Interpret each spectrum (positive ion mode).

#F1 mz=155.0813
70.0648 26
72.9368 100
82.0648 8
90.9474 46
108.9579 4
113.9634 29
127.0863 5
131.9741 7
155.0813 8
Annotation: Best ion formula, uncertain: C7H11N2O2+. Some main peaks are unassigned, so the spectrum may be mixed. RT 464 s.

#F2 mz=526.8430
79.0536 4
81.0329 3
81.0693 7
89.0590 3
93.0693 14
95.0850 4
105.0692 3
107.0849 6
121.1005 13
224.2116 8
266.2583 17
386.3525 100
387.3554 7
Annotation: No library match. Formula: undetermined. By mass alone: 121.1005 C9H13+, 107.0849 C8H11+, 93.0693 C7H9+, 81.0693 C6H9+. RT 497 s.

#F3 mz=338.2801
67.0539 7 C5H7+
69.0694 10 C5H9+
70.0646 6 C4H8N+
81.0693 12 C6H9+
95.0851 18 C7H11+
107.0850 7 C8H11+
109.1007 9 C8H13+
113.0591 7 C6H9O2+
121.1006 6 C9H13+
123.1159 6 C9H15+
135.1163 6 C10H15+
236.2368 9 C16H30N+ loss of C3H6N2O2
246.2213 6 C17H28N+ loss of C2H8N2O2
261.2321 26 C17H29N2+ loss of C2H7NO2
264.2316 56 C17H30NO+ loss of C2H6N2O
282.2428 13 C17H32NO2+ loss of C2H4N2
289.2274 7 C18H29N2O+ loss of CH7NO
338.2799 100 C19H36N3O2+ precursor
Annotation: Ion C19H36N3O2+, likely [M+H]+ of C19H35N3O2; structure open. RT 486 s.

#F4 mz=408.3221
79.0541 4 C6H7+
81.0693 23 C6H9+
87.0788 5
95.0851 11 C7H11+
97.0645 4 C6H9O+
100.0866 4 C4H10N3+
101.0943 4
107.0847 4 C8H11+
109.0644 4 C7H9O+
109.1009 4 C8H13+
135.1162 5 C10H15+
155.1416 5
226.2161 29 C14H28NO+ loss of C9H14N2O2
251.2116 18 C15H27N2O+ loss of C8H15NO2
265.2287 5
282.2536 54 C16H32N3O+ loss of C7H10O2
316.2635 15 C21H34NO+ loss of C2H8N2O2
408.3218 100 C23H42N3O3+ precursor
Annotation: Best ion formula, uncertain: C23H42N3O3+. RT 482 s.
Candidates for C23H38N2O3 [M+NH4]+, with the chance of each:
COCC1CC2C3CCC(=O)C3(C)CCC2C2(C)CCC(=NOCCN)CC12 (17%)
other (83%)

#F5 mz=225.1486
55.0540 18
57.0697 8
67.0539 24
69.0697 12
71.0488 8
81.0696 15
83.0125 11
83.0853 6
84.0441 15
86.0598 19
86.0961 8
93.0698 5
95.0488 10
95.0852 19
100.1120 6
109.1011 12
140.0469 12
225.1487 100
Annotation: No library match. Formula: undetermined. By mass alone: 109.1011 C8H13+, 100.1120 C6H14N+, 95.0852 C7H11+, 95.0488 C6H7O+, 93.0698 C7H9+, 86.0961 C5H12N+, 83.0853 C6H11+, 83.0125 C4H3O2+, 81.0696 C6H9+, 71.0488 C4H7O+, 69.0697 C5H9+, 67.0539 C5H7+, 57.0697 C4H9+, 55.0540 C4H7+. RT 482 s.

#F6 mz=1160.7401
189.0945 3
281.8309 3
404.3642 14
554.9971 3
579.1008 3
730.8968 3
778.5740 4 C40H80N3O11+
1038.7085 3 C57H100NO15+ loss of C2H6N2O4
1080.7306 12 C58H102N3O15+ loss of CH4O4
1098.7404 17 C58H104N3O16+ loss of CH2O3
1116.7535 35 C58H106N3O17+ loss of CO2
1124.7297 8
1142.7327 19 C59H104N3O18+ loss of H2O
1160.7406 100 C59H106N3O19+ precursor
Annotation: Best ion formula, uncertain: C59H106N3O19+. Another ion of the same compound would help confirm this. RT 496 s.

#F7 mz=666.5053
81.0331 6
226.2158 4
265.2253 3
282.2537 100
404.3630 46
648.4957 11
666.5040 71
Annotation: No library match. Formula candidates: C35H73NO8P+ (77% of fragment height); C37H68N3O7+ (77% of fragment height). The first would be C35H72NO8P as [M+H]+. Assuming C35H73NO8P+: main product ions: 648.4957 C35H71NO7P+, 81.0331 C5H5O+. RT 466 s.

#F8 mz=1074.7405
121.1007 1 C9H13+
330.3152 1 C23H40N+
373.3220 1
386.3525 1
387.3385 1
404.3633 10 C25H46N3O+
478.3987 1
544.4464 1
608.4659 1
646.4729 1
664.4902 1
682.5002 1 C37H68N3O8+
778.5938 3 C44H80N3O8+
1020.7083 2 C56H98N3O13+ loss of 3 H2O
1038.7190 8 C56H100N3O14+ loss of 2 H2O
1056.7291 24 C56H102N3O15+ loss of H2O
1074.7385 100 C56H104N3O16+ precursor
Annotation: Best ion formula, uncertain: C56H104N3O16+. Another ion of the same compound would help confirm this. RT 493 s.

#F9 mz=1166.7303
108.9838 3
111.0029 3
127.0466 3 C3H8N2NaO2+
173.8975 3
189.8598 3
217.7912 4
386.3536 24
1104.7357 15
1122.7388 37 C58H105N3NaO16+ loss of CO2
1148.7332 6
1166.7283 100 C59H105N3NaO18+ precursor
Annotation: Best ion formula, uncertain: C59H105N3NaO18+. RT 507 s.

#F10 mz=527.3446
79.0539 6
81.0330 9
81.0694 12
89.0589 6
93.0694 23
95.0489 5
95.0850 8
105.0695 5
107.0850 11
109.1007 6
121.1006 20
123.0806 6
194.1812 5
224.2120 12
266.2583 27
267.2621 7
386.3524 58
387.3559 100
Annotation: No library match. Formula: undetermined. By mass alone: 123.0806 C8H11O+, 121.1006 C9H13+, 109.1007 C8H13+, 107.0850 C8H11+, 105.0695 C8H9+, 95.0850 C7H11+, 95.0489 C6H7O+, 93.0694 C7H9+, 89.0589 C4H9O2+, 81.0694 C6H9+, 81.0330 C5H5O+, 79.0539 C6H7+. RT 497 s.

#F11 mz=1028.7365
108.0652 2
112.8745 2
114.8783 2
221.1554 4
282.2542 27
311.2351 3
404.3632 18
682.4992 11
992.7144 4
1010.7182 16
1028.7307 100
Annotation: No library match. Formula: undetermined. Mass differences fit 2 H2O to 992.7144. By mass alone: 108.0652 C3H10NO3+. RT 480 s.

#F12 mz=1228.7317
369.3248 4 C25H41N2+
386.3521 47 C25H44N3+
404.3626 3 C25H46N3O+
460.3898 3 C28H50N3O2+
760.5828 8
1044.7064 4 C58H98N3O13+ loss of C4H8O8
1062.7166 8
1080.7247 8
1088.6997 3
1104.7302 4 C60H102N3O15+ loss of C2H4O6
1106.7065 3 C59H100N3O16+ loss of C3H6O5
1122.7360 12
1124.7158 7 C59H102N3O17+ loss of C3H4O4
1140.7490 16 C60H106N3O17+ loss of C2O4
1166.7303 10 C61H104N3O18+ loss of CH2O3
1184.7384 28 C61H106N3O19+ loss of CO2
1210.7181 12 C62H104N3O20+ loss of H2O
1228.7296 100 C62H106N3O21+ precursor
Annotation: Tentatively Niphimycin E, CNC(=N)NCCCC=CCCCC(C)CC(C)C1OC(=O)C(C)C(O)C=CC(C)C(O)CC(O)C(C)C(O)CCC(C)C(OC(=O)CC(=O)O)CC2(O)OC(CC(OC(=O)CC(=O)O)CC(O)CC(O)C(C)C(O)C=CC=CC1C)CC(O)C2O or a related isomer (C62H105N3O21, [M+H]+). Class: Carboxylic acids and derivatives. RT 509 s.
Candidates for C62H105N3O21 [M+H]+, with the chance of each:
19-O-malonylniphimycin, CNC(=N)NCCCC=CCCCC(C)CC(C)C1OC(=O)C(C)C(O)C=CC(C)C(O)CC(O)C(C)C(O)CCC(C)C(O)CC2(O)OC(CC(OC(=O)CC(=O)O)CC(O)CC(O)C(C)C(O)C=CC=CC1C)CC(OC(=O)CC(=O)O)C2O (21%)
Niphimycin E, CNC(=N)NCCCC=CCCCC(C)CC(C)C1OC(=O)C(C)C(O)C=CC(C)C(O)CC(O)C(C)C(O)CCC(C)C(OC(=O)CC(=O)O)CC2(O)OC(CC(OC(=O)CC(=O)O)CC(O)CC(O)C(C)C(O)C=CC=CC1C)CC(O)C2O (8%)
Niphimycin D, CN=C(N)NCCCC=CCCCC(C)CC(C)C1OC(=O)C(C)C(O)C=CC(C)C(O)CC(O)C(C)C(O)CCC(C)C(O)CC2(O)OC(CC(O)CC(OC(=O)CC(=O)O)CC(O)C(C)C(O)C=CC=CC1C)CC(OC(=O)CC(=O)O)C2O (7%)
CNC(=N)NCCCC=CCCCC(C)CC(C)C1OC(=O)C(C)C(O)C=CC(C)C(O)CC(O)C(C)C(O)CCC(C)C(O)CC2(O)OC(CC(OC(=O)CC(=O)O)CC(O)CC(O)C(C)C(O)C=CC=CC1C)CC(O)C2OC(=O)CC(=O)O (6%)
other (58%)

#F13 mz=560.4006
85.1009 29 C6H13+
87.0435 9 C4H7O2+
89.0594 100 C4H9O2+
102.8951 6
117.0911 7 C6H13O2+
133.0857 43 C6H13O3+
151.0580 5
158.8184 6
173.1540 10 C10H21O2+
177.1129 9
199.9949 6
543.3708 7 C26H55O11+ loss of NH3
Annotation: [M+NH4]+ of C26H54O11; best candidate, uncertain: CCCCCCOCCOCCOCCOCCOCCOCCOCCOCCOCCOCCO. Class: Organooxygen compounds. RT 494 s.
Candidates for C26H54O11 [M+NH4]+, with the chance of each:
CCCCCCOCCOCCOCCOCCOCCOCCOCCOCCOCCOCCO (51%)
CCC(C)CCOCCOCCOCCOCCOCCOCCOCCOCCOCCOCCO (in silico) (3%)
other (46%)

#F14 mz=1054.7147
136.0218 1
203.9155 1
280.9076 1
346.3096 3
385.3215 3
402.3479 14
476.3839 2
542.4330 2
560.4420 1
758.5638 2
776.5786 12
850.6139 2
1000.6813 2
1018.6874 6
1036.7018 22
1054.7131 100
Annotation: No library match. Formula: undetermined. Mass differences fit H2O to 1036.7018, 3 H2O to 1000.6813. RT 481 s.

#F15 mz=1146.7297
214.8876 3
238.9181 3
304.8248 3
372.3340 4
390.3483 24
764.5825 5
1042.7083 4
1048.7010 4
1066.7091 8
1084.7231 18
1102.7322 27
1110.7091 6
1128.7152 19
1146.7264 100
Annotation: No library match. Formula: undetermined. Mass differences fit H2O to 1128.7152, 2 H2O to 1110.7091. RT 490 s.

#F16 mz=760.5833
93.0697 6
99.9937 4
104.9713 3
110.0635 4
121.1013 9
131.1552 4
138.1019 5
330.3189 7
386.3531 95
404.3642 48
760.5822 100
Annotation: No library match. Formula: undetermined. By mass alone: 121.1013 C9H13+, 93.0697 C7H9+. RT 493 s.

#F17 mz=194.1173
55.0541 9 C4H7+ loss of C7H9NO2
58.0649 55 C3H8N+ loss of C8H8O2
67.0538 4 C5H7+ loss of C6H9NO2
69.0694 3
69.9992 3
79.0543 5 C6H7+ loss of C5H9NO2
81.0333 5 C5H5O+ loss of C6H11NO
81.0698 3
91.0542 5 C7H7+ loss of C4H9NO2
93.0698 8 C7H9+ loss of C4H7NO2
95.0851 5 C7H11+ loss of C4H5NO2
107.0488 24 C7H7O+ loss of C4H9NO
107.0853 3
111.9684 4
135.0440 100 C8H7O2+ loss of C3H9N
194.1179 14 C11H16NO2+ precursor
Annotation: [M]+ of C11H16NO2; best candidate, uncertain: (4-carboxyphenyl)methyl-trimethylazanium, C[N+](C)(C)Cc1ccc(C(=O)O)cc1. RT 496 s.
Candidates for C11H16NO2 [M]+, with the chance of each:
(4-carboxyphenyl)methyl-trimethylazanium, C[N+](C)(C)Cc1ccc(C(=O)O)cc1 (56%)
(3-carboxyphenyl)methyl-trimethylazanium, C[N+](C)(C)Cc1cccc(C(=O)O)c1 (6%)
other (38%)

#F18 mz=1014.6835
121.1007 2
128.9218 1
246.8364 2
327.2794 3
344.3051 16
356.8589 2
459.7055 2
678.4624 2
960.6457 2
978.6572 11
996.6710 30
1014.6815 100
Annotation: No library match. Formula: undetermined. Mass differences fit H2O to 996.6710, 2 H2O to 978.6572. By mass alone: 121.1007 C9H13+. RT 474 s.

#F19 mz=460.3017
69.0698 3
70.0649 30 C4H8N+
97.1009 33 C7H13+
107.0857 4
113.0708 22 C5H9N2O+
114.0548 15 C5H8NO2+
115.0864 39 C5H11N2O+
124.1123 3
125.0958 16 C8H13O+
159.0762 100 C6H11N2O3+
239.1758 17 C13H23N2O2+
257.1856 10 C13H25N2O3+
265.1546 4
269.1493 5 C13H21N2O4+ loss of C9H21NO3
283.1656 90 C14H23N2O4+ loss of C8H19NO3
300.1924 5
301.1765 31
399.2827 5
Annotation: Best ion formula, uncertain: C22H42N3O7+. RT 482 s.

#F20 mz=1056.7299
121.1006 1 C9H13+
330.3147 1
355.3091 1 C24H39N2+
369.3254 2 C25H41N2+
386.3523 17 C25H44N3+
404.3638 1
412.3683 1 C27H46N3+
460.3885 1 C28H50N3O2+
590.4527 2 C34H60N3O5+
608.4608 1
628.4666 1
646.4770 2 C37H64N3O6+
664.4886 2 C37H66N3O7+
760.5808 3 C44H78N3O7+
1002.6957 2 C56H96N3O12+ loss of 3 H2O
1020.7062 6 C56H98N3O13+ loss of 2 H2O
1038.7158 22 C56H100N3O14+ loss of H2O
1056.7268 100 C56H102N3O15+ precursor
Annotation: Tentatively Amycin B, CNC(=N)NCCCC=CCCCC(C)CC(C)C1OC(=O)C(C)C(O)C=CC(C)C(O)CC(O)C(C)C(O)CCC(C)C(O)CC2(O)OC(CC(O)CC(O)CC(O)C(C)C(O)C=CC=CC1C)CC(O)C2O or a related isomer (C56H101N3O15, [M+H]+). RT 490 s.
Candidates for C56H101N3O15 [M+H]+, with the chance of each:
Amycin B, CNC(=N)NCCCC=CCCCC(C)CC(C)C1OC(=O)C(C)C(O)C=CC(C)C(O)CC(O)C(C)C(O)CCC(C)C(O)CC2(O)OC(CC(O)CC(O)CC(O)C(C)C(O)C=CC=CC1C)CC(O)C2O (31%)
CN=C(N)NCCCC=CCCCC(C)CC(C)C1OC(=O)C(C)C(O)C=CC(C)C(O)C(C)C(O)C(C)C(O)CCCC(O)CC2(O)OC(CC(O)CC(O)CC(O)C(C)C(O)C=CC=CC1C)CC(O)C2O (14%)
other (55%)

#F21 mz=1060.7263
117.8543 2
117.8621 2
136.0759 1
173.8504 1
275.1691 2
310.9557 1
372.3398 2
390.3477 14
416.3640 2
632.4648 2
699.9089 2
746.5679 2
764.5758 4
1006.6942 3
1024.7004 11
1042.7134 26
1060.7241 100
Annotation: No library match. Formula: undetermined. Mass differences fit H2O to 1042.7134, 2 H2O to 1024.7004, 3 H2O to 1006.6942. RT 487 s.

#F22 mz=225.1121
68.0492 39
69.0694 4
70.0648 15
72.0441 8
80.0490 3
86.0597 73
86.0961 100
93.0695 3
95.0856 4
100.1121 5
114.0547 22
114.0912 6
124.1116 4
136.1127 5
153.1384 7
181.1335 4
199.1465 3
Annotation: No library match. Formula: undetermined. By mass alone: 114.0912 C6H12NO+, 86.0961 C5H12N+, 86.0597 C4H8NO+, 72.0441 C3H6NO+, 70.0648 C4H8N+, 68.0492 C4H6N+. RT 497 s.

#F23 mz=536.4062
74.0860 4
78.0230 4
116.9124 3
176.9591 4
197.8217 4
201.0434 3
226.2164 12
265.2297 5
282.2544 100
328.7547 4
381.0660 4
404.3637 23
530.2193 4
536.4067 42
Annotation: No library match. Formula candidates: C28H59NO6P+ (53% of fragment height). Mass differences fit C5H8O4 to 404.3637. RT 486 s.

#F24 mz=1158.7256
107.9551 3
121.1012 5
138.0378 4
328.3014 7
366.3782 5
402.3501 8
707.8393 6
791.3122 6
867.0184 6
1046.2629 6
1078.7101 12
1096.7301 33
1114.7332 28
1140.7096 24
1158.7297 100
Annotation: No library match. Formula: undetermined. Mass differences fit H2O to 1140.7096, CO2 to 1114.7332. By mass alone: 121.1012 C9H13+. RT 504 s.

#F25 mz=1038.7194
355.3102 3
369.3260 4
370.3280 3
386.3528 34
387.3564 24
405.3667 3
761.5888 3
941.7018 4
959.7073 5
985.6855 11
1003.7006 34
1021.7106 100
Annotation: Best ion formula, uncertain: C56H100N3O14+. Another ion of the same compound would help confirm this. RT 491 s.

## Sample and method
Sample origin: Amycolatopsis japonicum
Acquired on: Orbitrap ID-X
Preparation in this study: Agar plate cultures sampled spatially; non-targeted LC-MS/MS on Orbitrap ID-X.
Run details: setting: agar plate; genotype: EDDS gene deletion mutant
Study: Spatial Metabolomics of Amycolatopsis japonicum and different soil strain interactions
